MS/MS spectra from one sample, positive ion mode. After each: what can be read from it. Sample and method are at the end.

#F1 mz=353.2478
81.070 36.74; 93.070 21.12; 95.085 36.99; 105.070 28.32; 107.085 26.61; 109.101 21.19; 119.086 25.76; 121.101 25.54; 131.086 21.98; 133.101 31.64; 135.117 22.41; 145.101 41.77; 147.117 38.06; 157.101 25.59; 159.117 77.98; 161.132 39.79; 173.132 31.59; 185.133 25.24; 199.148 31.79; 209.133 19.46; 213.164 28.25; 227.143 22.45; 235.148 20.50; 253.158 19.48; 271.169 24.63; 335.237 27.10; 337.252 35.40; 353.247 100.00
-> Composition C24H33O2+; not identified further. This scan alone may not settle the call. Estimated probability 0.96. Retention 4.1 min.

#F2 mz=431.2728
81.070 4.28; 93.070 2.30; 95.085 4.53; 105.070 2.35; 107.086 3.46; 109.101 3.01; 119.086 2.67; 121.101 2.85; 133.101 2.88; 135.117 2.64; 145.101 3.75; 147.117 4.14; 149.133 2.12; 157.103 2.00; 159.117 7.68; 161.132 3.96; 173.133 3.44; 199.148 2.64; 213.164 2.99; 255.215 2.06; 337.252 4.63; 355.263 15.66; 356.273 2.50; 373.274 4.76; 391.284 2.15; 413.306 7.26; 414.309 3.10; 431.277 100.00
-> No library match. No confident formula. Low-mass fragments fit 159.117 C12H15+, 95.085 C7H11+, 81.070 C6H9+. Retention 4.1 min.

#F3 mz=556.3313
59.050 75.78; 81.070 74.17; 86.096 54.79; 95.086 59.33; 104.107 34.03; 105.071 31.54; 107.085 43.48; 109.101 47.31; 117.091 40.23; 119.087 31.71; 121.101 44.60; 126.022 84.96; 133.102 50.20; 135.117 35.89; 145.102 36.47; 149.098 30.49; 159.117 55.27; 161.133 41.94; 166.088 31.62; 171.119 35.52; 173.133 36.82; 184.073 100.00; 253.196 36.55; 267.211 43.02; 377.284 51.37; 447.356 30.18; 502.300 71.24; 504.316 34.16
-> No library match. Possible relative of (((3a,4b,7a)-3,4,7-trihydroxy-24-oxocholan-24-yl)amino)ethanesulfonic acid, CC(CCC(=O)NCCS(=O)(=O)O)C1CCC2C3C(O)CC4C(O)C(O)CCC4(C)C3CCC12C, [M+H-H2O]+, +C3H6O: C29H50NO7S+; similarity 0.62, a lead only. Candidate ion formulas, none certain: C29H50NO7S+, score 0.17. Precursor loses 3 H2O to 502.300. Low-mass fragments fit 95.086 C7H11+, 81.070 C6H9+, 59.050 C3H7O+. Retention 4.2 min.

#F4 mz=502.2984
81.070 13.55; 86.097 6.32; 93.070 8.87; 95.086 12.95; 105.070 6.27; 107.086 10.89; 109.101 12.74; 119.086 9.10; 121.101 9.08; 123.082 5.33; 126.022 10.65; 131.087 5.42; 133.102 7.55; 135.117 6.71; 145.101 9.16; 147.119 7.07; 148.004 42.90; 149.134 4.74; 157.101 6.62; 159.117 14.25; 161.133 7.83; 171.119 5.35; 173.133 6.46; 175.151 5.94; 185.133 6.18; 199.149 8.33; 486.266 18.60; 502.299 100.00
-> Ion formula probably C29H44NO4S+. May be an in-source fragment. Estimated probability 0.70. Retention 4.2 min.

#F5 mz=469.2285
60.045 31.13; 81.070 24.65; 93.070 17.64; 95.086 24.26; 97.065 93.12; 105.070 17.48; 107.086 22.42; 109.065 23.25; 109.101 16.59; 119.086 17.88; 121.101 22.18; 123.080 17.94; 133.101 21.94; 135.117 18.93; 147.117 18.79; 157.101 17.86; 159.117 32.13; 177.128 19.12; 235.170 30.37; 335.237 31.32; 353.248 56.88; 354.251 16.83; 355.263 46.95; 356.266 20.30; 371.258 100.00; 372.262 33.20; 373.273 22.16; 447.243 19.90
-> C24H37O7S+; most likely C24H36O7S as [M+H]+. No structure assigned. Estimated probability 0.89. Retention 4.2 min.

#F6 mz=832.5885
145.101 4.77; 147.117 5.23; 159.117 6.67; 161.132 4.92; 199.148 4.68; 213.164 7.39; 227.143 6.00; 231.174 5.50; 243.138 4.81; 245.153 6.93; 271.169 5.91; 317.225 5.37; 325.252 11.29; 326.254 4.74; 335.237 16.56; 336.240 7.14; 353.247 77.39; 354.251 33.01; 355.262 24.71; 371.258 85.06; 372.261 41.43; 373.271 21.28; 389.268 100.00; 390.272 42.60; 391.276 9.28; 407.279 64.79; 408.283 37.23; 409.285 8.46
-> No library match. No confident formula. Low-mass fragments fit 159.117 C12H15+, 147.117 C11H15+. Retention 4.1 min.

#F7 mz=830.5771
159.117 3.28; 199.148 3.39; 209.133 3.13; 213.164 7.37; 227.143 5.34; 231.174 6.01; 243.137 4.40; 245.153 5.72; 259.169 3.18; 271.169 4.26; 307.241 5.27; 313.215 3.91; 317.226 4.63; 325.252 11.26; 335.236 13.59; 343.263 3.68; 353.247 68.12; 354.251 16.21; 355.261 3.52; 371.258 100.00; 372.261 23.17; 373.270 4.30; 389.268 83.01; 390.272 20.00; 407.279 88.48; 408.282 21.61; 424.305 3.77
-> Likely 3-Dehydrocholic acid, CC(CCC(=O)O)C1CCC2C3C(O)CC4CC(=O)CCC4(C)C3CC(O)C12C or a close isomer (C24H38O5, [2M+NH4]+). Class: Steroids and steroid derivatives. This ion alone may not settle the call. Estimated probability 0.77. Retention 4.1 min.

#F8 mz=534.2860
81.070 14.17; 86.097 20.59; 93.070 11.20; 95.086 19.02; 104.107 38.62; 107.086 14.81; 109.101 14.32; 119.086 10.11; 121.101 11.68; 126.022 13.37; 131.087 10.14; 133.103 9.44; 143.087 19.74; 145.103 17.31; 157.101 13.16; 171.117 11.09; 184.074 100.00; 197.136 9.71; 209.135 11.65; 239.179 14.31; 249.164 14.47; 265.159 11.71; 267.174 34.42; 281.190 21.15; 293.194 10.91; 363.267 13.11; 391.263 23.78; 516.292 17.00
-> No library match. No confident formula. Low-mass fragments fit 104.107 C5H14NO+, 95.086 C7H11+, 86.097 C5H12N+. Commonly read as 104.107 (choline), though other structures fit. Retention 4.2 min.

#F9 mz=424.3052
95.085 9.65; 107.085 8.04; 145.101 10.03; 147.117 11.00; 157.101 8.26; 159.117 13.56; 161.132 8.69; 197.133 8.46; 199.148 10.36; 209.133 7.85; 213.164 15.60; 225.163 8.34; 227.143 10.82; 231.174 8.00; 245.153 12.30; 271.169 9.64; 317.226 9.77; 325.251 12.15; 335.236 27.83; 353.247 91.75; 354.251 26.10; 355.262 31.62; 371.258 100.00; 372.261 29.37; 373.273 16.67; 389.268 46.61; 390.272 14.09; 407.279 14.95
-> [M+NH4]+ of C24H38O5; best candidate, uncertain: 3-alpha-7-beta-12-keto, CC(CCC(=O)O)C1CCC2C3C(O)CC4CC(O)CCC4(C)C3CC(=O)C12C. Estimated probability 0.54. Retention 4.1 min.
Chance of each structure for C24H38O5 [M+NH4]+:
- 3-alpha-7-beta-12-keto, CC(CCC(=O)O)C1CCC2C3C(O)CC4CC(O)CCC4(C)C3CC(=O)C12C, p=0.54
- 3alpha,12beta-Dihydroxy-11-oxo-5beta-cholan-24-oic Acid, CC(CCC(=O)O)C1CCC2C3CCC4CC(O)CCC4(C)C3C(=O)C(O)C12C, p=0.09
- 3alpha,9alpha-Dihydroxy-11-oxo-5beta-cholan-24-oic Acid, CC(CCC(=O)O)C1CCC2C3CCC4CC(O)CCC4(C)C3(O)C(=O)CC12C, p=0.07
- CC(CCC(=O)O)C1CC(=O)C2C3CCC4CC(O)CCC4(C)C3CC(O)C12C, p=0.05
- CC(CCC(=O)O)C1CCC2C3C(=O)CC4CC(O)CCC4(C)C3C(O)CC12C, p=0.04
- other, p=0.21

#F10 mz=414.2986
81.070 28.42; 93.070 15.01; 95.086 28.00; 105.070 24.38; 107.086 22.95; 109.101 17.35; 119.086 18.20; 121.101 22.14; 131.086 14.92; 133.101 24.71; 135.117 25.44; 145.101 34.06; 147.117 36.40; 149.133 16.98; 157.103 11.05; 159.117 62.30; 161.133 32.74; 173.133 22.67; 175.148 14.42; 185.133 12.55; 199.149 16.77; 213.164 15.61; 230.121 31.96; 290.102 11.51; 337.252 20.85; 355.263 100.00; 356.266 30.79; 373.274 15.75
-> Tentatively Glycoursodeoxycholic acid, CC(CCC(=O)NCC(=O)O)C1CCC2C3C(O)CC4CC(O)CCC4(C)C3CCC12C or a related isomer (C26H43NO5, [M+H-2H2O]+). Class: Steroids and steroid derivatives. Estimated probability 0.69. Retention 4.1 min.
Chance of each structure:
- Glycoursodeoxycholic acid, CC(CCC(=O)NCC(=O)O)C1CCC2C3C(O)CC4CC(O)CCC4(C)C3CCC12C as [M+H-2H2O]+, p=0.20
- Glycohyodeoxycholic acid, CC(CCC(=O)NCC(=O)O)C1CCC2C3CC(O)C4CC(O)CCC4(C)C3CCC12C as [M+H-2H2O]+, p=0.08
- CC(CCC(=O)O)C1CCC2C3C(O)CC4CC(OC(=O)CN)CCC4(C)C3CCC12C as [M+H-2H2O]+, p=0.07
- CC(CCC(=O)NCC(=O)O)C1CCC2C3CC=C4CC(O)CCC4(C)C3CCC12C as [M+H-H2O]+, p=0.04
- other, p=0.61

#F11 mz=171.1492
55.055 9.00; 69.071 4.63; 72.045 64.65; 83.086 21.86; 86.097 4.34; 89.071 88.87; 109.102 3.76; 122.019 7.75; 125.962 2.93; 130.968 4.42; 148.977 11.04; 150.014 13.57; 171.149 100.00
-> [M+H]+ of C9H18N2O; best candidate, uncertain: 3-Cyclohexyl-1,1-dimethylurea, CN(C)C(=O)NC1CCCCC1. Estimated probability 0.62. Retention 4.2 min.
Chance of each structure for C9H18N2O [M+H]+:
- 3-Cyclohexyl-1,1-dimethylurea, CN(C)C(=O)NC1CCCCC1, p=0.62
- other, p=0.38

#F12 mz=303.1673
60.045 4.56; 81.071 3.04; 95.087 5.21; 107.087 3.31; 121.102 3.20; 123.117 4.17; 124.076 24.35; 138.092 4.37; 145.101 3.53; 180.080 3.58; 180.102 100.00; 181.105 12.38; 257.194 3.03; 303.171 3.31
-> C17H23N2O3+; most likely C17H22N2O3 as [M+H]+. No structure assigned. Estimated probability 0.72. Retention 4.2 min.

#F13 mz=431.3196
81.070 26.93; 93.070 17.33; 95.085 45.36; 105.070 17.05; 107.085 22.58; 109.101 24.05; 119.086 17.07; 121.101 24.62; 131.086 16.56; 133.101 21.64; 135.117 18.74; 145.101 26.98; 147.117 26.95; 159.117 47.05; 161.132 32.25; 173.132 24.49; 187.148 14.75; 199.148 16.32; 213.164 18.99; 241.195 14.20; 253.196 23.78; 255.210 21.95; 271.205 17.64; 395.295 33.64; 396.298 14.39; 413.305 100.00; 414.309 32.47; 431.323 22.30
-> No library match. No confident formula. Low-mass fragments fit 161.132 C12H17+, 159.117 C12H15+, 95.085 C7H11+. Retention 4.1 min.

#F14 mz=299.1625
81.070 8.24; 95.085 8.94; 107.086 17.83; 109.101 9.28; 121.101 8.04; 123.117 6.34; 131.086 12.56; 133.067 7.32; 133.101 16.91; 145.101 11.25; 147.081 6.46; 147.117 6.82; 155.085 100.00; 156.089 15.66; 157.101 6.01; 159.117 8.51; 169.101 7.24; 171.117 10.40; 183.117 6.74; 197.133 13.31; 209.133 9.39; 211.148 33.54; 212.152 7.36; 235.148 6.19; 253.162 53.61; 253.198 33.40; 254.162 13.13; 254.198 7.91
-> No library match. No confident formula. Low-mass fragments fit 155.085 C12H11+, 133.101 C10H13+, 107.086 C8H11+. Retention 4.1 min.

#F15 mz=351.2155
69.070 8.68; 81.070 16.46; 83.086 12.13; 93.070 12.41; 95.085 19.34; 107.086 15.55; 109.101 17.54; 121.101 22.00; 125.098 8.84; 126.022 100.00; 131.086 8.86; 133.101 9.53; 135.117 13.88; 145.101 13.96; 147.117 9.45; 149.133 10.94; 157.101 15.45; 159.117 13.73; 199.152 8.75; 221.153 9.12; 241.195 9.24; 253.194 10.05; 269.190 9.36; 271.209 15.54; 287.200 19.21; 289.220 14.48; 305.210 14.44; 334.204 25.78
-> Composition C20H31O5+; not identified further. Estimated probability 0.98. Retention 4.2 min.

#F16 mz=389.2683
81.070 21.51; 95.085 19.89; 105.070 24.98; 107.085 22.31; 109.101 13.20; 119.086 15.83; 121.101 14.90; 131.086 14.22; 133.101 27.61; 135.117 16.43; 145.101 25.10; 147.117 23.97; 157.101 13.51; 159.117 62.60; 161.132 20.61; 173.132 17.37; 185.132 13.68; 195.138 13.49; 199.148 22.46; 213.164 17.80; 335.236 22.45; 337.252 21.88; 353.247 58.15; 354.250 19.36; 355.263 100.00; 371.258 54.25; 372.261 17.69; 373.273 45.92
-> Composition C24H37O4+; not identified further. Estimated probability 1.00. Retention 4.1 min.

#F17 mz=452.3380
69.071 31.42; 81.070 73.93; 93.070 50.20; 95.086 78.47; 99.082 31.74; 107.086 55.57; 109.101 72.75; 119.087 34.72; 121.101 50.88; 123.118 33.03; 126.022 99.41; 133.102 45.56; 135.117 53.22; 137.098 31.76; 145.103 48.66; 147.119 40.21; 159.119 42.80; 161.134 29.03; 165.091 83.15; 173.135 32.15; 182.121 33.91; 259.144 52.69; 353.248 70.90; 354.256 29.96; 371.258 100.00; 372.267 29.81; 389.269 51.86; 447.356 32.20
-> Ion formula probably C26H46NO5+. Estimated probability 0.76. Retention 4.1 min.

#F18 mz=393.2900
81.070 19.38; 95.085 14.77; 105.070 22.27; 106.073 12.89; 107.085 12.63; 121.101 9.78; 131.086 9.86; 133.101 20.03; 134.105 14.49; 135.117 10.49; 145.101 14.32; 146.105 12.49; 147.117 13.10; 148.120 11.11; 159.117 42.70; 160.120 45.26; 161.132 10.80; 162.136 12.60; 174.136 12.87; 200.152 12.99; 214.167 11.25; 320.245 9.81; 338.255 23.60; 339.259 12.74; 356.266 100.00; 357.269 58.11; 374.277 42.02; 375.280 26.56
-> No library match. No confident formula. Precursor loses H2O to 375.280, 2 H2O to 357.269, 3 H2O to 339.259. Low-mass fragments fit 159.117 C12H15+, 133.101 C10H13+, 105.070 C8H9+. Retention 4.1 min.

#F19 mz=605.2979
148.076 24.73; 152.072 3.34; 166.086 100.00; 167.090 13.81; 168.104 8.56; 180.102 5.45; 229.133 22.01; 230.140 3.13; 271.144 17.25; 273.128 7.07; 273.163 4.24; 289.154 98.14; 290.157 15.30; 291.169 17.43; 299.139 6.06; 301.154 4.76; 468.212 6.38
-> C33H41N4O7+; most likely C33H40N4O7 as [M+H]+. No structure assigned. Estimated probability 0.73. Retention 4.2 min.

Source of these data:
Organism or sample type: Mus musculus
Instrument: Q-Exactive
Study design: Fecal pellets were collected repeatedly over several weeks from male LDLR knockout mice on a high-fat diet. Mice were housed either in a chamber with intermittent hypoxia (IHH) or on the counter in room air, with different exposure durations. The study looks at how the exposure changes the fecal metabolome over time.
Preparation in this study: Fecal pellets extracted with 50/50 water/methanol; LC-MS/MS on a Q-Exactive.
This injection: medium: high-fat diet; dose: 6 weeks; extract: 50/50 water/methanol; material: feces; genotype: LDLR knockout; cage: 5; time: collection 13; latitude and longitude as deposited: 32.84 N, 117.26 W; setting: In chamber; treatment: intermittent hypoxia (IHH)
Study: Mouse Fecal Metabolites
